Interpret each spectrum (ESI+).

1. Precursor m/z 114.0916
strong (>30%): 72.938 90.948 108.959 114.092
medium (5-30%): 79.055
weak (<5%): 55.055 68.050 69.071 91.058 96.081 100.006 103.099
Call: Best ion formula, uncertain: C6H12NO+. Much of the strong signal is not assigned to this ion. Observed at 21.0 min.

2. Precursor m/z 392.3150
strong (>30%): 149.023 [C8H5O3+] 150.027
medium (5-30%): 57.071 [C4H9+] 71.086 [C5H11+] 146.814 167.033 168.037 200.853 234.177 357.278 374.306 [C24H40NO2+ (H2O lost)] 392.318 [C24H42NO3+ precursor]
Call: Composition C24H42NO3+; not identified further. This scan alone may not settle the call. Confidence 0.92. Observed at 20.9 min.

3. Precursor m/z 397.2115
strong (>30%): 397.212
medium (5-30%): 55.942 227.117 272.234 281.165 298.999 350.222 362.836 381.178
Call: Best ion formula, uncertain: C23H29N2O4+. Observed at 20.8 min.

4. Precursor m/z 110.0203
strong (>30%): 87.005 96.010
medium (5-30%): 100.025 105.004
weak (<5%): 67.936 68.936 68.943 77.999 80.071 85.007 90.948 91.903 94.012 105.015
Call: Likely magnesium adduct ion: MgC2H4N3O+. Confidence 0.92. Observed at 20.6 min.

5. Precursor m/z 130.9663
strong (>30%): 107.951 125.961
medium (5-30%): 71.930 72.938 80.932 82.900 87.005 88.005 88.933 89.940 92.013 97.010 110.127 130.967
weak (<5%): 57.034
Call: Likely inorganic or metal-containing ion. Confidence 0.80. Observed at 20.6 min.

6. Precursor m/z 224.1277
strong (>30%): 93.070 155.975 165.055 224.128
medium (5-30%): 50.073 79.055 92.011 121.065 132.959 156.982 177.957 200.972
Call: Best ion formula, uncertain: C12H18NO3+. Observed at 21.1 min.

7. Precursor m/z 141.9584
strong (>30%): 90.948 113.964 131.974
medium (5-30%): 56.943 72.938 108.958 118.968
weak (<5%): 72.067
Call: Likely inorganic or metal-containing ion. Confidence 0.80. Observed at 20.7 min.

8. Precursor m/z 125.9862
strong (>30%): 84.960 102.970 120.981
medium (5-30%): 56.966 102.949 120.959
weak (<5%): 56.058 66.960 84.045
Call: Likely inorganic or metal-containing ion. Confidence 0.80. Observed at 20.8 min.

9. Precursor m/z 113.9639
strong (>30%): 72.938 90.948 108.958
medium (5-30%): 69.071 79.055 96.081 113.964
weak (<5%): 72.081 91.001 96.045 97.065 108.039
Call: Likely iron adduct ion: FeC2H4NO+. Confidence 0.97. Observed at 20.8 min.

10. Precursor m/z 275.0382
strong (>30%): 158.976 [C7H5Cl2+ (C9H8 lost)]
medium (5-30%): 128.884 129.070 [C10H9+ (C6H4Cl2 lost)] 170.221 275.038 [C16H13Cl2+ precursor]
Call: Best ion formula, uncertain: C16H13Cl2+. Confidence 0.72. Observed at 20.7 min.
Ranked candidates: 4-(3,4-dichlorophenyl)-1,2,3,4-tetrahydronaphthalen-1-ol, OC1CCC(c2ccc(Cl)c(Cl)c2)c2ccccc21 as [M+H-H2O]+ 0.30; 1-(3,4-dichlorophenyl)-1,2-dihydronaphthalene, Clc1ccc(C2CC=Cc3ccccc32)cc1Cl as [M+H]+ 0.03; none of these 0.67

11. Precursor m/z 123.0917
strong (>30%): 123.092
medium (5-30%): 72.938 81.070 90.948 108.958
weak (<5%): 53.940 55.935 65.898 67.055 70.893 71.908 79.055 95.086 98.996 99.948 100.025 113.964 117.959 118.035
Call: Best ion formula, uncertain: C7H11N2+. This spectrum alone may not be enough to confirm it. Observed at 20.7 min.

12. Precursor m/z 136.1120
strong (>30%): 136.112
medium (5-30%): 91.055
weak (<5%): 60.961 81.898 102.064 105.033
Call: Composition C9H14N+; not identified further. Observed at 20.5 min.

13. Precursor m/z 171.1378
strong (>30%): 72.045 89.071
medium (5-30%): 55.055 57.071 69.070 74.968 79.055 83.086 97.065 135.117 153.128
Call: Ion C10H19O2+, likely [M+H]+ of C10H18O2; structure open. Observed at 20.5 min.

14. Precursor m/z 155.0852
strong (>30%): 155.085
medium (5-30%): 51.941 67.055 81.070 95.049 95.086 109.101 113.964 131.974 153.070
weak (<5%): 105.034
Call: Small ions: 81.070 C6H9+. Formula: undetermined. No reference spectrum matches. Observed at 21.1 min.

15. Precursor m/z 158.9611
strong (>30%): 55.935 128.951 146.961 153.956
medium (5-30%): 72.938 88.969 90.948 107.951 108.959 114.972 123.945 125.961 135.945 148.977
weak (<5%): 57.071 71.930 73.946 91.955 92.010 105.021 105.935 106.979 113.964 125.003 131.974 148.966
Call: Likely inorganic or metal-containing ion. Confidence 0.80. Observed at 20.6 min.

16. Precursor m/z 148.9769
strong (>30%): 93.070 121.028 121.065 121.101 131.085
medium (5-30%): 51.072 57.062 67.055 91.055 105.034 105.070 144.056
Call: Formula: undetermined. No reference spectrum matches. Observed at 20.5 min.

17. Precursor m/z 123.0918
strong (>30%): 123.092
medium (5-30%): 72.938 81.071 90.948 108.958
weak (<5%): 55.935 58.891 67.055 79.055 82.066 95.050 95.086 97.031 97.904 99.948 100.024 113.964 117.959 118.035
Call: Best ion formula, uncertain: C7H11N2+. This spectrum alone may not be enough to confirm it. Observed at 21.1 min.

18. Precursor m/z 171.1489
strong (>30%): 72.045 [C3H6NO+ (C6H13N lost)] 89.072 [C3H9N2O+ (C6H10 lost)] 171.149 [C9H19N2O+ precursor]
medium (5-30%): 55.055 [C4H7+ (C5H12N2O lost)] 69.071 [C5H9+ (C4H10N2O lost)] 83.086 [C6H11+ (C3H8N2O lost)] 91.960 92.011 135.116
weak (<5%): 66.043
Call: Ion C9H19N2O+, likely [M+H]+ of C9H18N2O; structure open. Confidence 0.88. Observed at 20.9 min.
Ranked candidates for C9H18N2O [M+H]+: 3-Cyclohexyl-1,1-dimethylurea, CN(C)C(=O)NC1CCCCC1 0.27; none of these 0.73

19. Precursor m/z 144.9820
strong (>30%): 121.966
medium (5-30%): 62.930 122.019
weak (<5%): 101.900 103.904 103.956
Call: Likely inorganic or metal-containing ion. Confidence 0.80. Observed at 21.1 min.

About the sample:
Mass spectrometer: Q Exactive
Method: iterative inclusion list acquisition
Material: sewage sludge
Data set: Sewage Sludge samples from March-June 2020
